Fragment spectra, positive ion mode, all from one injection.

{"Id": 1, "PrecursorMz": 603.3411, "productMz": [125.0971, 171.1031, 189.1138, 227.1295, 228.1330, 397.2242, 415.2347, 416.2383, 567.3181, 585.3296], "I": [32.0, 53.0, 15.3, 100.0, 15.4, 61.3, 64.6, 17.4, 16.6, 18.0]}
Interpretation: Ion formula probably C30H51O12+. Retention time: 5.7 min.
Assigned peaks: 125.0971 C8H13O+ | 171.1031 C9H15O3+ | 189.1138 C9H17O4+ | 227.1295 C12H19O4+ | 397.2242 C21H33O7+ | 415.2347 C21H35O8+ | 567.3181 C30H47O10+ | 585.3296 C30H49O11+

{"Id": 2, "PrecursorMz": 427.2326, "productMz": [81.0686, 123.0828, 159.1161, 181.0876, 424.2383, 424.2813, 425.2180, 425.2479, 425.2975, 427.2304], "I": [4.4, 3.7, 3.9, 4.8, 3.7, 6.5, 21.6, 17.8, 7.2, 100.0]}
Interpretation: Fragments with one fitting formula: 123.0828 C8H11O+. Retention time: 4.7 min.

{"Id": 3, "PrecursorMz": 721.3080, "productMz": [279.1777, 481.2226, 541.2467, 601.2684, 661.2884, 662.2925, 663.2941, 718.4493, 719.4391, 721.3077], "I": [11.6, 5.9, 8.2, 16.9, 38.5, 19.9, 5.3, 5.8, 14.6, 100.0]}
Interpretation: Losses from the precursor: C2H4O2 to 661.2884, C6H12O6 to 541.2467. Retention time: 5.7 min.

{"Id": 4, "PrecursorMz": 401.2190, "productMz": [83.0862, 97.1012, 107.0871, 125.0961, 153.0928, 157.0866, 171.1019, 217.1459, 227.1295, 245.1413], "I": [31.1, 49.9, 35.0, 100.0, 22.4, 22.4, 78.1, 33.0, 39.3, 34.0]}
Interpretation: Ion formula probably C20H33O8+. Retention time: 4.6 min.
Assigned peaks: 83.0862 C6H11+ | 97.1012 C7H13+ | 107.0871 C8H11+ | 125.0961 C8H13O+ | 153.0928 C9H13O2+ | 157.0866 C8H13O3+ | 171.1019 C9H15O3+ | 217.1459 C11H21O4+ | 227.1295 C12H19O4+ | 245.1413 C12H21O5+

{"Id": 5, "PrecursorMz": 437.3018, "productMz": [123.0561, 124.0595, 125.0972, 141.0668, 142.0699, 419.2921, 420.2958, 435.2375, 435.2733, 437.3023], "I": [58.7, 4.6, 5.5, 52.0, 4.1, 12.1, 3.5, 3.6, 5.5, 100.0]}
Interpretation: Ion formula probably C24H41N2O5+. This scan alone may not settle the call. Retention time: 4.9 min.
Assigned peaks: 123.0561 C6H7N2O+ | 125.0972 C8H13O+ | 141.0668 C6H9N2O2+ | 419.2921 C24H39N2O4+ | 437.3023 C24H41N2O5+ precursor

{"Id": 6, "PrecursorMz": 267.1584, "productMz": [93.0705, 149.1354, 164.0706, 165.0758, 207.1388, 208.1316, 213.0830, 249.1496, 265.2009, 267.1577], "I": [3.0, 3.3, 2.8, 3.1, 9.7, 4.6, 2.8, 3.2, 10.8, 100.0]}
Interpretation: Losses from the precursor: H2O to 249.1496, C2H4O2 to 207.1388. Retention time: 4.7 min.

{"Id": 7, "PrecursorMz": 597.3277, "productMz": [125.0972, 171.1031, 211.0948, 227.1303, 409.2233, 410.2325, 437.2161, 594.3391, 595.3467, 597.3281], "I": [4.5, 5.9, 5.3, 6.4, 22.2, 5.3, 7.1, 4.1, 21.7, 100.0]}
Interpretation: Ion formula probably C29H50NaO11+. Retention time: 5.6 min.
Assigned peaks: 125.0972 C8H13O+ | 171.1031 C9H15O3+ | 211.0948 C9H16NaO4+ | 227.1303 C12H19O4+ | 437.2161 C21H34NaO8+ | 597.3281 C29H50NaO11+ precursor

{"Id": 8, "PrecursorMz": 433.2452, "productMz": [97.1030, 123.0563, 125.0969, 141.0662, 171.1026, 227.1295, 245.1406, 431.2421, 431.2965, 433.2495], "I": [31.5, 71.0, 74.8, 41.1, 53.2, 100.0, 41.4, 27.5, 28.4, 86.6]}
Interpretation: Ion formula probably C21H37O9+. Retention time: 4.8 min.
Assigned peaks: 97.1030 C7H13+ | 125.0969 C8H13O+ | 171.1026 C9H15O3+ | 227.1295 C12H19O4+ | 245.1406 C12H21O5+ | 433.2495 C21H37O9+ precursor

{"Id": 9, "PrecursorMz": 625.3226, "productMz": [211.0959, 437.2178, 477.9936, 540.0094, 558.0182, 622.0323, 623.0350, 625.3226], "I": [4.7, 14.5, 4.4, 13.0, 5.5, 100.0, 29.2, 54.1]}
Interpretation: The ion is C30H50NaO12+. Another ion of the same compound would help confirm this. Much of the strong signal is not assigned to this ion. Retention time: 5.7 min.

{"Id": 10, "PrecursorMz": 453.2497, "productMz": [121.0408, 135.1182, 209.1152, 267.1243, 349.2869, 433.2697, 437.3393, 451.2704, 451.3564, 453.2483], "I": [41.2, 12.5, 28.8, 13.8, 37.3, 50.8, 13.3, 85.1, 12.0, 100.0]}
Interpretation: Ion formula probably C23H34N4NaO4+. Another ion of the same compound would help confirm this. Retention time: 5.2 min.

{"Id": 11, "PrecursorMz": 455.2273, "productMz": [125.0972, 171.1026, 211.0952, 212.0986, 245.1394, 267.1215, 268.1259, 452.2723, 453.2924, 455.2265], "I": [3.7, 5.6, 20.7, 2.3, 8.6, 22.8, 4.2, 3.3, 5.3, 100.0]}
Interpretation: Ion formula probably C21H36NaO9+. Retention time: 4.7 min.
Assigned peaks: 125.0972 C8H13O+ | 171.1026 C9H15O3+ | 211.0952 C9H16NaO4+ | 267.1215 C12H20NaO5+ | 455.2265 C21H36NaO9+ precursor

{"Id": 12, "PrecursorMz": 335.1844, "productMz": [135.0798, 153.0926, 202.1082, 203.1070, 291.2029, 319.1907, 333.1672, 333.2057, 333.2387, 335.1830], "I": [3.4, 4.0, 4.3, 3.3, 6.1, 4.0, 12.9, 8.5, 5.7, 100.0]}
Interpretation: Unassigned. Retention time: 4.5 min.

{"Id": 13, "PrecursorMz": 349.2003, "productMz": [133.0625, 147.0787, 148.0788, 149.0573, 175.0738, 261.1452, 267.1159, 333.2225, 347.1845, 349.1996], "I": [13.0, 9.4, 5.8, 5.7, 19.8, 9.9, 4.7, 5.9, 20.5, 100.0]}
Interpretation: Tentative formulas, best first: C15H29N2O7+ (78% of fragment height). Retention time: 4.5 min.

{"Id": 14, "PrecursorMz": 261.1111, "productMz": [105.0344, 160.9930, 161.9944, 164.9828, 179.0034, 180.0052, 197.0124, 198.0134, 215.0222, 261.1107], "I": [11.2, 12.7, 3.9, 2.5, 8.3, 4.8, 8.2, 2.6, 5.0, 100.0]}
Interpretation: Probably not a sample metabolite as such: calcium adduct ion, CaC10H23NO2S+. Retention time: 4.5 min.

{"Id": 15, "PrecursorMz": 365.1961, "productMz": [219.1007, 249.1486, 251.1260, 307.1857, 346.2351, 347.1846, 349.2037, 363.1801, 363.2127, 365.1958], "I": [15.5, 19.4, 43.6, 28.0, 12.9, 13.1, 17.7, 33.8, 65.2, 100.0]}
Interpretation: Losses from the precursor: H2O to 347.1846. Retention time: 4.4 min.

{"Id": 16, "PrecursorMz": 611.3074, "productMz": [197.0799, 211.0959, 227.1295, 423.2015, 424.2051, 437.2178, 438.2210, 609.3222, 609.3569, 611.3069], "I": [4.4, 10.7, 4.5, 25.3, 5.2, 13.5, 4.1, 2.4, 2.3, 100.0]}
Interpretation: Ion formula probably C29H48NaO12+. Retention time: 5.5 min.
Assigned peaks: 197.0799 C8H14NaO4+ | 611.3069 C29H48NaO12+ precursor

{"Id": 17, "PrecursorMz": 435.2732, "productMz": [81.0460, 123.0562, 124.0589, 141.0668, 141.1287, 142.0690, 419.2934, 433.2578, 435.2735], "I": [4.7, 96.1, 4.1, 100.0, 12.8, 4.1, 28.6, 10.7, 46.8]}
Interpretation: Tentative formulas, best first: C20H39N2O8+ (70% of fragment height). Retention time: 5.1 min.

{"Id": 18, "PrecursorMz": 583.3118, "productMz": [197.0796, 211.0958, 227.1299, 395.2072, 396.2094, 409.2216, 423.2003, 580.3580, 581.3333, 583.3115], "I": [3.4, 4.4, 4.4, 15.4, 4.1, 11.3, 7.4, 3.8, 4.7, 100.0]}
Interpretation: Ion formula probably C28H48NaO11+. Retention time: 5.4 min.
Assigned peaks: 197.0796 C8H14NaO4+ | 211.0958 C9H16NaO4+ | 227.1299 C12H19O4+ | 423.2003 C20H32NaO8+ | 583.3115 C28H48NaO11+ precursor

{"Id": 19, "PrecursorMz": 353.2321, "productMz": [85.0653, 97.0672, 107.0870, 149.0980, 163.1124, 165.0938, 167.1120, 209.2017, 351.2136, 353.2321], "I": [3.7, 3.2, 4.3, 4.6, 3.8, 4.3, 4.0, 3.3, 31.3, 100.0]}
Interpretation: Ion formula probably C18H34NaO5+. This scan alone may not settle the call. Retention time: 5.0 min.

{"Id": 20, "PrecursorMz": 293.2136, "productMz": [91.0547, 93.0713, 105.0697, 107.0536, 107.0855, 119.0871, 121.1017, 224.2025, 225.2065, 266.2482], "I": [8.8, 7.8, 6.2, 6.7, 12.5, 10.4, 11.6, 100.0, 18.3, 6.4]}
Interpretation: Fragments with one fitting formula: 119.0871 C9H11+, 93.0713 C7H9+. Retention time: 5.4 min.

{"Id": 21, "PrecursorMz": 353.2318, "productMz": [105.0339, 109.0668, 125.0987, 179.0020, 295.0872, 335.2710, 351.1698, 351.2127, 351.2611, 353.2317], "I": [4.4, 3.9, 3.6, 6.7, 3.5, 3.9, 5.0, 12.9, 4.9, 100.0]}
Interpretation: Ion formula probably C18H34NaO5+. This scan alone may not settle the call. Retention time: 4.6 min.

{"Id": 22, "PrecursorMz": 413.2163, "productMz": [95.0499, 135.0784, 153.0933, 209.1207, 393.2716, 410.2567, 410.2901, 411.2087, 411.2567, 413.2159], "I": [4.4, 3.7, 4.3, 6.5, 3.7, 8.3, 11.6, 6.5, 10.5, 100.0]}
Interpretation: Ion formula probably C19H34NaO8+. Another ion of the same compound would help confirm this. Retention time: 4.4 min.
Assigned peaks: 95.0499 C6H7O+ | 135.0784 C7H12NaO+ | 153.0933 C9H13O2+ | 209.1207 C12H17O3+ | 413.2159 C19H34NaO8+ precursor

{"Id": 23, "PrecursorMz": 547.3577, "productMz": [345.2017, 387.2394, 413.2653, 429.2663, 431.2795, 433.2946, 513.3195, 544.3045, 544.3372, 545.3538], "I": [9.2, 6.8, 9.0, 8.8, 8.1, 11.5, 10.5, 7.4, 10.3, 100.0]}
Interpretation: No confident match or formula. Retention time: 5.5 min.

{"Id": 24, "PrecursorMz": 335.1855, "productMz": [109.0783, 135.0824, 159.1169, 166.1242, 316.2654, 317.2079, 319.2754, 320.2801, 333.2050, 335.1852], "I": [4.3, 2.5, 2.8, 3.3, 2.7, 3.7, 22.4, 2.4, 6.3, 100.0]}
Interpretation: Fragments with one fitting formula: 109.0783 C6H9N2+. Retention time: 5.2 min.

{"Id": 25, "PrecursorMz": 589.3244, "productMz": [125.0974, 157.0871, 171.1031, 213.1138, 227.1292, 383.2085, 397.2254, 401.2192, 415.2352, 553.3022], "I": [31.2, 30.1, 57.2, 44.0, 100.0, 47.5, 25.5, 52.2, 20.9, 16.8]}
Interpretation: Ion formula probably C29H49O12+. Retention time: 5.5 min.
Assigned peaks: 125.0974 C8H13O+ | 157.0871 C8H13O3+ | 171.1031 C9H15O3+ | 213.1138 C11H17O4+ | 227.1292 C12H19O4+ | 383.2085 C20H31O7+ | 397.2254 C21H33O7+ | 401.2192 C20H33O8+ | 415.2352 C21H35O8+ | 553.3022 C29H45O10+

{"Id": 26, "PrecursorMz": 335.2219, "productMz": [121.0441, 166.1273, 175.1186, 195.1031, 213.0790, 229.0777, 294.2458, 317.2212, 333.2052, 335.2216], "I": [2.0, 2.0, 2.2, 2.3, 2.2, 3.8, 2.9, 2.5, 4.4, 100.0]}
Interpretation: Ion formula probably C18H32NaO4+. This scan alone may not settle the call. Retention time: 5.8 min.

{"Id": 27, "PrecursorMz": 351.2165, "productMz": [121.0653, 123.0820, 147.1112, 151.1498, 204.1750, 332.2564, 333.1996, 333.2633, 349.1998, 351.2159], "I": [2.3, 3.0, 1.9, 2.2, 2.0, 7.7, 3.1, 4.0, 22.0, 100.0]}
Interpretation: Ion formula probably C18H32NaO5+. This scan alone may not settle the call. Retention time: 4.9 min.

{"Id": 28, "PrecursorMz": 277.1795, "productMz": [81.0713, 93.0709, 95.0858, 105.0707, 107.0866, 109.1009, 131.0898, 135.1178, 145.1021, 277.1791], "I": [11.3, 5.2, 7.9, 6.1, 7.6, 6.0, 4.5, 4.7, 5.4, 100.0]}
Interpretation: Ion formula probably C15H26NaO3+. This scan alone may not settle the call. Retention time: 5.3 min.
Chance of each structure for C15H26O3 [M+Na]+: 15-hydroxyculmorin, CC1(CO)CCCC2(C)C3C(O)CC2(C)C(O)C31: 7% | 5-hydroxyculmorin, CC1(C)C(O)CCC2(C)C3C(O)CC2(C)C(O)C31: 3% | none of these: 90%
Assigned peaks: 81.0713 C6H9+ | 93.0709 C7H9+ | 95.0858 C7H11+ | 105.0707 C8H9+ | 107.0866 C8H11+ | 135.1178 C10H15+ | 145.1021 C11H13+ | 277.1791 C15H26NaO3+ precursor

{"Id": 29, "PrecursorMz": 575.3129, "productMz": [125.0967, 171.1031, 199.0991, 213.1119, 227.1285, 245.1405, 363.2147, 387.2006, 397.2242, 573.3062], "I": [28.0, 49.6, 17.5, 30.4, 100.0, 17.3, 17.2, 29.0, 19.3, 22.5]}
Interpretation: Ion formula probably C28H47O12+. Retention time: 5.4 min.
Assigned peaks: 125.0967 C8H13O+ | 171.1031 C9H15O3+ | 199.0991 C10H15O4+ | 213.1119 C11H17O4+ | 227.1285 C12H19O4+ | 245.1405 C12H21O5+ | 387.2006 C19H31O8+ | 397.2242 C21H33O7+

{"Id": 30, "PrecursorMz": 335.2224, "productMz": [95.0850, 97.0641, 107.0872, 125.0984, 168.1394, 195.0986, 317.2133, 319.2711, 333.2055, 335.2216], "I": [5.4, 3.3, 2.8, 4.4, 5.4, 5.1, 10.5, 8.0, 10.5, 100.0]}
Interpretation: Ion formula probably C18H32NaO4+. Another ion of the same compound would help confirm this. Retention time: 5.2 min.
Assigned peaks: 107.0872 C8H11+ | 125.0984 C8H13O+ | 195.0986 C9H16NaO3+ | 317.2133 C18H30NaO3+ | 335.2216 C18H32NaO4+ precursor

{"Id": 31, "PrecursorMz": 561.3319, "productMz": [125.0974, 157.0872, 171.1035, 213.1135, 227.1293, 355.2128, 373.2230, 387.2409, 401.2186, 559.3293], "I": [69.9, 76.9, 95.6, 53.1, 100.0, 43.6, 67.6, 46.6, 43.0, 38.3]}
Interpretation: Ion formula probably C28H49O11+. Retention time: 5.4 min.
Assigned peaks: 125.0974 C8H13O+ | 157.0872 C8H13O3+ | 171.1035 C9H15O3+ | 213.1135 C11H17O4+ | 227.1293 C12H19O4+ | 355.2128 C19H31O6+ | 373.2230 C19H33O7+ | 387.2409 C20H35O7+ | 401.2186 C20H33O8+

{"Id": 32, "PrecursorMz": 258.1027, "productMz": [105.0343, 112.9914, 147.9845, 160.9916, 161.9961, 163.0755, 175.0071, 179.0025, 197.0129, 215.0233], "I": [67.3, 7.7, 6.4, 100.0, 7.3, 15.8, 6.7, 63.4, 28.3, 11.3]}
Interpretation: Reads as metal adduct ion. Retention time: 4.5 min.

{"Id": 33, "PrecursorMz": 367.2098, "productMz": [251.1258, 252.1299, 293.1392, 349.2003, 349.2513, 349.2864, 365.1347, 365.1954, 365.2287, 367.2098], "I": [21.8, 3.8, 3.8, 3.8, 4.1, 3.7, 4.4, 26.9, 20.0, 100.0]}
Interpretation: Losses from the precursor: H2O to 349.2003. Retention time: 4.4 min.

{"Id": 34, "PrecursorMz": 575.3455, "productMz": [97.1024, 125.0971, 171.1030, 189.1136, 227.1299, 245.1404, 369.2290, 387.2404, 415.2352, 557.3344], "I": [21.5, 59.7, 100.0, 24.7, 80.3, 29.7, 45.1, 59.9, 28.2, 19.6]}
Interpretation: Ion formula probably C29H51O11+. Retention time: 5.6 min.
Assigned peaks: 97.1024 C7H13+ | 125.0971 C8H13O+ | 171.1030 C9H15O3+ | 189.1136 C9H17O4+ | 227.1299 C12H19O4+ | 245.1404 C12H21O5+ | 369.2290 C20H33O6+ | 387.2404 C20H35O7+ | 415.2352 C21H35O8+ | 557.3344 C29H49O10+

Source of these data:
Organism: Homo sapiens
Mass spectrometer: maXis
Clinical group: pregnant
Method: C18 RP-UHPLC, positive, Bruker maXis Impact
Material: rectal swab
Treatment: before probiotic supplement
Project: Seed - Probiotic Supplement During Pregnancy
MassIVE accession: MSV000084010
